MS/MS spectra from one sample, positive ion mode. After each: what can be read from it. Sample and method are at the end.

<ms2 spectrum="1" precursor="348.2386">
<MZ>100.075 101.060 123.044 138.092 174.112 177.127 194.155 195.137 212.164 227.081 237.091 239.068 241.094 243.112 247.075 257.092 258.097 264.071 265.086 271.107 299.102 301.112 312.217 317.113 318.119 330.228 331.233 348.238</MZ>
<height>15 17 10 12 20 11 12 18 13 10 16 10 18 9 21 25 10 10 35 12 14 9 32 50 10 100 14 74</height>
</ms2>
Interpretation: Ion formula probably C17H34NO6+. A better scan would help confirm this. Elutes at 183 s.

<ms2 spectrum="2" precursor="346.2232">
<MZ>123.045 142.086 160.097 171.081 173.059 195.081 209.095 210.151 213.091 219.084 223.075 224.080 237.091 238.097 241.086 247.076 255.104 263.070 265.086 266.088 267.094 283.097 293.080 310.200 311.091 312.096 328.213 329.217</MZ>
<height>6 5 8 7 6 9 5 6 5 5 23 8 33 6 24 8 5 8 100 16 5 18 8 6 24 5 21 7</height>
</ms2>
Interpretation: Ion formula probably C17H32NO6+. A better scan would help confirm this. Some main peaks are unassigned, so the spectrum may be mixed. Elutes at 190 s.

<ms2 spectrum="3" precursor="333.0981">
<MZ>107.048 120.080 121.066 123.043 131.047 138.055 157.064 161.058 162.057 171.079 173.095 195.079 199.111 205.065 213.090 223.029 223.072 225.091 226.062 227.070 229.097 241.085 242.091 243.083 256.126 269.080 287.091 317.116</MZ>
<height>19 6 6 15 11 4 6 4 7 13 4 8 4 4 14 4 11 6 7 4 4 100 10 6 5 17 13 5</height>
<label>"C7H7O+" "" "" "C7H7O2+" "" "" "C11H9O+" "" "" "" "" "" "" "C15H9O+" "C14H13O2+" "" "" "C15H13O2+" "" "" "" "C15H13O3+" "" "" "" "C16H13O4+" "C16H15O5+" ""</label>
</ms2>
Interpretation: Composition C17H17O7+; not identified further. A better scan would help confirm this. Elutes at 179 s.

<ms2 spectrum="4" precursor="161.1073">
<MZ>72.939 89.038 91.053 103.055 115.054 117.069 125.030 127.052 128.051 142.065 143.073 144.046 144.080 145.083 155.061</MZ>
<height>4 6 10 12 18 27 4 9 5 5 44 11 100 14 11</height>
<label>"" "C7H5+" "" "C8H7+" "C9H7+" "" "" "" "" "" "C10H9N+•" "" "C10H10N+" "" ""</label>
</ms2>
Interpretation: Likely Tryptamine, NCCc1c[nH]c2ccccc12 (C10H12N2, [M+H]+). Class: Indoles and derivatives. Elutes at 88 s.
Possible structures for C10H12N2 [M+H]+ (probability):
- Tryptamine, NCCc1c[nH]c2ccccc12 83%
- none of these 17%

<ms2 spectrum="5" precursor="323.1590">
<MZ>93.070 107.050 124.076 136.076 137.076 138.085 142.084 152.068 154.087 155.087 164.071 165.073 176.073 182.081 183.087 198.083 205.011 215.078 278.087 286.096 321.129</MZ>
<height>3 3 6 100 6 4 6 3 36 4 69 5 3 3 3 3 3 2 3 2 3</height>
<label>"" "" "C7H10NO+" "C8H10NO+" "" "" "" "" "" "" "C9H10NO2+" "" "" "" "" "" "" "" "" "" ""</label>
</ms2>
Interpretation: Composition C16H23N2O5+; not identified further. A better scan would help confirm this. Elutes at 164 s.

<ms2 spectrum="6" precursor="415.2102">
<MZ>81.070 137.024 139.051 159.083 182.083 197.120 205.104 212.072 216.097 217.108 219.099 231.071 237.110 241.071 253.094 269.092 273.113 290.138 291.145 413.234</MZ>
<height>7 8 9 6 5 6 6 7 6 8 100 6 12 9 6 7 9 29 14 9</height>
<label>"C6H9+" "C7H5O3+" "" "" "" "" "" "" "" "" "C11H16NaO3+" "" "C11H18NaO4+" "C11H13O6+" "" "" "C16H17O4+" "" "" ""</label>
</ms2>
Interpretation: Likely Loliolide, CC1(C)CC(O)CC2(C)OC(=O)C=C12 (C11H16O3, [2M+Na]+). Another ion of the same compound would help confirm this. Elutes at 199 s.

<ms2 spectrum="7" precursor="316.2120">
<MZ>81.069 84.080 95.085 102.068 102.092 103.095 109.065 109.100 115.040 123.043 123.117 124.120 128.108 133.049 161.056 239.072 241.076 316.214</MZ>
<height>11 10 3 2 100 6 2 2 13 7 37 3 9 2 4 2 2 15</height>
<label>"C6H9+" "C5H10N+" "" "" "C5H12NO+" "" "" "" "" "C7H7O2+" "C9H15+" "" "" "" "" "" "" "C16H30NO5+ precursor"</label>
</ms2>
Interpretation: Likely formula C16H29NO5 ([M+H]+, ion C16H30NO5+). Class: Fatty Acyls. Elutes at 154 s.
Possible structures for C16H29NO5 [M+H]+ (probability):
- COC(=O)CCC(=O)OCCN1C(C)(C)CC(O)CC1(C)C 11%
- CC1(C)CC(OC(=O)CCCC(=O)O)CC(C)(C)N1CCO (in silico) 3%
- COC(=O)CCC(=O)OC1CC(C)(C)N(CCO)C(C)(C)C1 (in silico) 3%
- none of these 83%

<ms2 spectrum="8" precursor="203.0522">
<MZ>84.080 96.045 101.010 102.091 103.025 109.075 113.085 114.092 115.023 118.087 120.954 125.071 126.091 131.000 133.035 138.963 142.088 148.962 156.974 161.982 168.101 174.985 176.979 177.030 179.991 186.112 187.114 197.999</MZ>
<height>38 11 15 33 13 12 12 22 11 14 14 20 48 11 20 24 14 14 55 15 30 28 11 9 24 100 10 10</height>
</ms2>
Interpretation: Reads as inorganic or metal-containing ion. A better scan would help confirm this. Elutes at 16 s.

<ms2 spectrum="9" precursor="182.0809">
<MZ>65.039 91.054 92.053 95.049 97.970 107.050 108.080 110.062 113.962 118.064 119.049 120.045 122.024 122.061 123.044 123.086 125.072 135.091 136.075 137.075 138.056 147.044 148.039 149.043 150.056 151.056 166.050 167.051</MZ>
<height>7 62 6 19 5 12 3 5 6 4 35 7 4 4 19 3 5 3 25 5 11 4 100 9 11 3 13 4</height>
<label>"" "C7H7+ benzyl/tropylium" "" "C6H7O+ (*c1ccc(O)cc1)" "" "" "" "" "" "" "C8H7O+" "C7H6NO+" "C6H4NO2+" "" "C7H7O2+" "" "" "" "C8H10NO+ tyrosine immonium" "" "C7H8NO2+" "" "C8H6NO2+" "" "C8H8NO2+" "" "C8H8NO3+" ""</label>
</ms2>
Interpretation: Likely Tyrosine, NC(Cc1ccc(O)cc1)C(=O)O (C9H11NO3, [M+H]+). Elutes at 23 s.
Possible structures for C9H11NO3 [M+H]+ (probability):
- Tyrosine, NC(Cc1ccc(O)cc1)C(=O)O 72%
- none of these 28%

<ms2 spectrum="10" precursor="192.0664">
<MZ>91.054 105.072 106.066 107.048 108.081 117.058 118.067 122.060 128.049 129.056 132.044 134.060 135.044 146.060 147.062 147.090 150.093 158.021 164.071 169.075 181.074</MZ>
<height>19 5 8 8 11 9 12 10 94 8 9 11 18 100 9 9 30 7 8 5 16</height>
<label>"C7H7+ benzyl/tropylium" "" "C7H8N+" "" "C7H10N+" "" "" "C7H8NO+" "C9H6N+" "" "C8H6NO+ (*C1C(O)=Nc2ccccc21)" "C8H8NO+ (*C1C(O)=Nc2ccccc21)" "C8H7O2+" "C9H8NO+" "" "" "" "" "C9H10NO2+" "" ""</label>
</ms2>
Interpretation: Likely (2-oxo-2,3-dihydro-1H-indol-3-yl)acetic acid, O=C(O)CC1C(O)=Nc2ccccc21 (C10H9NO3, [M+H]+). Elutes at 155 s.
Possible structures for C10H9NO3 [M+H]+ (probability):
- (2-oxo-2,3-dihydro-1H-indol-3-yl)acetic acid, O=C(O)CC1C(O)=Nc2ccccc21 82%
- none of these 18%

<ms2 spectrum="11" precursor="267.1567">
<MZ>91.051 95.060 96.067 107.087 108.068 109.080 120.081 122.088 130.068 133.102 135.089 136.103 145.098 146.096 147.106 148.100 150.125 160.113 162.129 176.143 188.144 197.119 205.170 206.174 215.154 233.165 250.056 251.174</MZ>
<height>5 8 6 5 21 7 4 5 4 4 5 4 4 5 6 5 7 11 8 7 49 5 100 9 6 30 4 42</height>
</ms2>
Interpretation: Composition C13H24NaO4+; not identified further. Another ion of the same compound would help confirm this. Some main peaks are unassigned, so the spectrum may be mixed. Elutes at 197 s.

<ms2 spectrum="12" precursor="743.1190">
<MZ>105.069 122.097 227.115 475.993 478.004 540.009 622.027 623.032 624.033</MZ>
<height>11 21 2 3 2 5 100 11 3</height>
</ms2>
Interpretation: By mass alone: 122.097 C8H12N+, 105.069 C8H9+. Formula: undetermined. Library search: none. Elutes at 47 s.

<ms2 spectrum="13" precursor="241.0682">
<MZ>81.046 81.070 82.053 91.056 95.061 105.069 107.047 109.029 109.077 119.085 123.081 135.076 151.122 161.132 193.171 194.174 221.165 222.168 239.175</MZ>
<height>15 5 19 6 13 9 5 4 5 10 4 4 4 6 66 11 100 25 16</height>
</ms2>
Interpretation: By mass alone: 95.061 C5H7N2+. Formula: undetermined. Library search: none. Elutes at 203 s.

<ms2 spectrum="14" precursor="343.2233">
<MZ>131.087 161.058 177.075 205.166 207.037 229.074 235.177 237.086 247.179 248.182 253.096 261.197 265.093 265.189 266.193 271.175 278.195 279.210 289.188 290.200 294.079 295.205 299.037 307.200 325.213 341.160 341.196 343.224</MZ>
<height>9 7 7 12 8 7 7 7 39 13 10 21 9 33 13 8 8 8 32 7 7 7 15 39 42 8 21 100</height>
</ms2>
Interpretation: Mass differences fit H2O to 325.213, 2 H2O to 307.200. Tentative formulas, best first: C17H31N2O5+, score 0.78. The first would be C17H30N2O5 as [M+H]+. Under C17H31N2O5+: main product ions: 325.213 C17H29N2O4+, 307.200 C17H27N2O3+, 278.195 C13H28NO5+, 261.197 C16H25N2O+, 247.179 C15H23N2O+, 177.075 C7H13O5+. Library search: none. Elutes at 195 s.

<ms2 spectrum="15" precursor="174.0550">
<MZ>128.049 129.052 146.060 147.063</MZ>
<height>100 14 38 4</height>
<label>"C9H6N+" "" "C9H8NO+" ""</label>
</ms2>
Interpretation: Tentatively 2-quinolinecarboxylic acid, O=C(O)c1ccc2ccccc2n1 (C10H7NO2, [M+H]+). Elutes at 83 s.
Possible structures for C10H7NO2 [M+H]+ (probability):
- 2-quinolinecarboxylic acid, O=C(O)c1ccc2ccccc2n1 64%
- none of these 36%

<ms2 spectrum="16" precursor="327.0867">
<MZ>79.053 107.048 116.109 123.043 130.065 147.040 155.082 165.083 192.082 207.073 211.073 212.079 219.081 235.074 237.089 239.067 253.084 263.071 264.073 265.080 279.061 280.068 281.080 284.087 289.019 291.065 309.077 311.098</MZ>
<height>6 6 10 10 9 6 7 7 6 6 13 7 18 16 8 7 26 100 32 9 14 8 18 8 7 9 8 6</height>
<label>"" "C7H7O+" "" "" "" "" "" "" "" "" "" "" "C16H11O+" "C16H11O2+" "" "" "C16H13O3+" "C17H11O3+" "" "" "" "" "C17H13O4+" "" "" "C18H11O4+" "" ""</label>
</ms2>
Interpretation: Composition C18H15O6+; not identified further. A better scan would help confirm this. Elutes at 178 s.

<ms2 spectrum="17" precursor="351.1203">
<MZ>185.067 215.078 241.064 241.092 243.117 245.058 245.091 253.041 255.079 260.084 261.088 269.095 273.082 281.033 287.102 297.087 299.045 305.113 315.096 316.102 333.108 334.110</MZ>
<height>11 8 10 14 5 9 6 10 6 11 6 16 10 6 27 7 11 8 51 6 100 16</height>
<label>"C8H11NO4+•" "" "" "" "" "" "C13H13N2O3+" "" "" "" "C13H13N2O4+" "" "" "" "C15H15N2O4+" "C16H13N2O4+" "" "C15H17N2O5+" "C16H15N2O5+" "" "C16H17N2O6+" ""</label>
</ms2>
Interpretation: Likely formula C16H18N2O7 ([M+H]+, ion C16H19N2O7+). Elutes at 148 s.

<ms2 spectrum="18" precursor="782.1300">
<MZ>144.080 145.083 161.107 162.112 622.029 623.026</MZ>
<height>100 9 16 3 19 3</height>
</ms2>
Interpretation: By mass alone: 161.107 C10H13N2+, 144.080 C10H10N+. Formula: undetermined. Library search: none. Elutes at 85 s.

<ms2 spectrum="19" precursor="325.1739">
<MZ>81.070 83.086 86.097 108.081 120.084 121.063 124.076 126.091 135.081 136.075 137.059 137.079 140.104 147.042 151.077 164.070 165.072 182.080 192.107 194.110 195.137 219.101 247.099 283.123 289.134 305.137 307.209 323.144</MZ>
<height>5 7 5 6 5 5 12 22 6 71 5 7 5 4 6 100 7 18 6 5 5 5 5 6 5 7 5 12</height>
<label>"C6H9+" "C6H11+" "" "C7H10N+" "" "" "C7H10NO+" "C7H12NO+" "C9H11O+" "C8H10NO+" "C8H9O2+" "" "" "" "" "C9H10NO2+" "" "C9H12NO3+" "" "" "C12H19O2+" "C13H15O3+" "" "" "" "" "" ""</label>
</ms2>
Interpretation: Ion formula probably C16H25N2O5+. The call may need more than this one scan. Elutes at 195 s.

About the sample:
Species: Ceratotherium simum simum
Acquired on: maXis
Preparation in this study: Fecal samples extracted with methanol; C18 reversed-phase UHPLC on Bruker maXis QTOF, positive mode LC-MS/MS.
Sample: method: C18 UHPLC, Bruker maXis QTOF, positive mode; material: feces; extract: methanol
Project: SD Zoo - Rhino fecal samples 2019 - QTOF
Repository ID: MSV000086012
